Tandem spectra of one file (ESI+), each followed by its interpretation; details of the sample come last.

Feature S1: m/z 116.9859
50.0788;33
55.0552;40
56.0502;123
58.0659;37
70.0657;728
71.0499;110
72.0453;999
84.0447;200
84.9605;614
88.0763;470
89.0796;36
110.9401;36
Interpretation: Neutral losses: CH4O to 84.9605. Formula: undetermined. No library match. Eluted at 231 s. Collision energy 30.

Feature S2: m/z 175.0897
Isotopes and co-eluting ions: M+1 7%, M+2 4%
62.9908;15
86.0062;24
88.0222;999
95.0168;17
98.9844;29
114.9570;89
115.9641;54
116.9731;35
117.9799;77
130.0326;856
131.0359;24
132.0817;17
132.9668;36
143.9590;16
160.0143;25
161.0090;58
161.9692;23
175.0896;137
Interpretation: C7H15N2OS+; most likely C7H14N2OS as [M+H]+. No structure assigned. Estimated probability 0.89. Eluted at 231 s. Collision energy 30.
Peaks: 88.0222 = C3H6NS+ loss of C4H9NO | 130.0326 = C5H8NOS+ loss of C2H7N | 175.0896 = precursor
Structure candidates for C7H14N2OS [M+H]+, most likely first: 0.37 N,N-dimethylmorpholine-4-carbothioamide, CN(C)C(=S)N1CCOCC1 | 0.63 something else

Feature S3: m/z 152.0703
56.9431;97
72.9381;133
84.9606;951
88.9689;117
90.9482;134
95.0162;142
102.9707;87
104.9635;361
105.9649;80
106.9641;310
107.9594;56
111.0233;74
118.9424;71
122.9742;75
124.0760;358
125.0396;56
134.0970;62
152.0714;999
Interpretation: C8H10NO2+; most likely C8H9NO2 as [M+H]+. No structure assigned. Some main peaks are unassigned, so the spectrum may be mixed. Eluted at 232 s. Collision energy 30.

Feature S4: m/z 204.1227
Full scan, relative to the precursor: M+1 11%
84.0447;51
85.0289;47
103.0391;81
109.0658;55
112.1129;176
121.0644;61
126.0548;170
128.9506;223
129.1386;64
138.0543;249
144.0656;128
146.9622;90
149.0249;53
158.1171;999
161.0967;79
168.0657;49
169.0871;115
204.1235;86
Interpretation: The ion is C9H18NO4+. Eluted at 233 s. Collision energy 30.

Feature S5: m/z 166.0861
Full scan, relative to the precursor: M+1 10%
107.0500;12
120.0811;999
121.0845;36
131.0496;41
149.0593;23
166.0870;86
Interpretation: The ion is C9H12NO2+. Estimated probability 1.00. Eluted at 235 s. Collision energy 30.
Peaks: 120.0811 = C8H10N+ loss of CH2O2 | 131.0496 = C9H7O+ loss of H2O + NH3 | 166.0870 = precursor
Structure candidates, most likely first: 0.30 Cinnamic acid, O=C(O)C=Cc1ccccc1 as [M+NH4]+ | 0.14 Phenylalanine, NC(Cc1ccccc1)C(=O)O as [M+H]+ | 0.56 something else

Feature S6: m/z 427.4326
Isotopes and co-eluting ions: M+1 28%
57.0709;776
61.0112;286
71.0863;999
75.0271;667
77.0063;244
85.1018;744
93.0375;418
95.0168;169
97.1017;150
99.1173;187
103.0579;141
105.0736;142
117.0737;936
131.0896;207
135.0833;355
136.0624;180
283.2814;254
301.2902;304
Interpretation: Small ions: 136.0624 C5H6N5+, 99.1173 C7H15+, 97.1017 C7H13+, 85.1018 C6H13+, 71.0863 C5H11+. Commonly read as 136.0624 (protonated adenine), though other structures fit. Formula: undetermined. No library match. Eluted at 235 s. Collision energy 30.

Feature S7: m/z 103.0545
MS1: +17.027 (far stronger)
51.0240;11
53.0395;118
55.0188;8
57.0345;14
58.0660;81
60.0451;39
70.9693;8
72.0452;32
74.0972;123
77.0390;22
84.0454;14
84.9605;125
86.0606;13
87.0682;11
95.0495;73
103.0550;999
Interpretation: Small ions: 77.0390 C6H5+. Formula: undetermined. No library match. Eluted at 236 s. Collision energy 30.

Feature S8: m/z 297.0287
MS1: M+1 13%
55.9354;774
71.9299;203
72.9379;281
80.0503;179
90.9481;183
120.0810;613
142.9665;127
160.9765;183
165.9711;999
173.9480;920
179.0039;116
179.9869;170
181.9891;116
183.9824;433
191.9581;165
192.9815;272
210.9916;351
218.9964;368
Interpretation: Likely inorganic or metal-containing ion. Estimated probability 0.80. Eluted at 236 s. Collision energy 30.

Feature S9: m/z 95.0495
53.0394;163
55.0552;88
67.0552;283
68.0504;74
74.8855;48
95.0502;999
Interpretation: Neutral losses: CO to 67.0552, C2H2O to 53.0394. Formula: undetermined. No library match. Eluted at 236 s. Collision energy 30.

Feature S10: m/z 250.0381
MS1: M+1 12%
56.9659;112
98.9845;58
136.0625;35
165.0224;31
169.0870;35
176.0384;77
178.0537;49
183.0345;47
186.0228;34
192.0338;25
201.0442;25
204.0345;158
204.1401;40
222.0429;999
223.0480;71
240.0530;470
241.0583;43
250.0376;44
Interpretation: Reads as calcium adduct ion (CaC10H12NO4+). Estimated probability 0.94. Eluted at 236 s. Collision energy 30.

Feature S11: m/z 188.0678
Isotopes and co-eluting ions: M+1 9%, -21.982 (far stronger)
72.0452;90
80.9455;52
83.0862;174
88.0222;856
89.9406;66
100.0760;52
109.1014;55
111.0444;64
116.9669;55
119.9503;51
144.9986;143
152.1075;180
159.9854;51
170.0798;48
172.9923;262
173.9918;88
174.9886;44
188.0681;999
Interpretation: The ion is C9H11NNaO2+. Another ion of the same compound would help confirm this. Eluted at 236 s. Collision energy 30.

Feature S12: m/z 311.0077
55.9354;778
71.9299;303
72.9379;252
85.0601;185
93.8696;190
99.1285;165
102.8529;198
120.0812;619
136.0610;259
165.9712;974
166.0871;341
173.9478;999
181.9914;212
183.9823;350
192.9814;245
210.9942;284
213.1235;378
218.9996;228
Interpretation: Formula: undetermined. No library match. Eluted at 237 s. Collision energy 30.

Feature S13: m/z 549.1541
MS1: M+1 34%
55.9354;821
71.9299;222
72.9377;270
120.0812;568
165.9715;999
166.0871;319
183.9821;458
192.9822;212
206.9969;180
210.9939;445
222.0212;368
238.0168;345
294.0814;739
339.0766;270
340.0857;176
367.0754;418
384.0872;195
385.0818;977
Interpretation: Small ions: 166.0871 C9H12NO2+, 120.0812 C8H10N+. Commonly read as 120.0812 (phenylalanine immonium), though other structures fit. Formula: undetermined. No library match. Eluted at 238 s. Collision energy 30.

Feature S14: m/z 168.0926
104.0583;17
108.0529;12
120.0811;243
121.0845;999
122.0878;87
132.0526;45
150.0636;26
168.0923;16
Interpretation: Tentative composition C9H12NO2+. The selected precursor is its M+2 isotope peak. Eluted at 238 s. Collision energy 30.

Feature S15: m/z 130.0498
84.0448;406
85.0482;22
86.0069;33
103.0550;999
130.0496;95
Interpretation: C5H8NO3+; most likely C5H7NO3 as [M+H]+. No structure assigned. Some main peaks are unassigned, so the spectrum may be mixed. Eluted at 238 s. Collision energy 30.

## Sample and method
Organism: Homo sapiens
Acquired on: Agilent 6545 QTOF
Extract: 80% methanol
Strain: MDA-MB-231
Material: breast cancer cells
Genotype: KDM2B knockdown (shKDM2B)
Sample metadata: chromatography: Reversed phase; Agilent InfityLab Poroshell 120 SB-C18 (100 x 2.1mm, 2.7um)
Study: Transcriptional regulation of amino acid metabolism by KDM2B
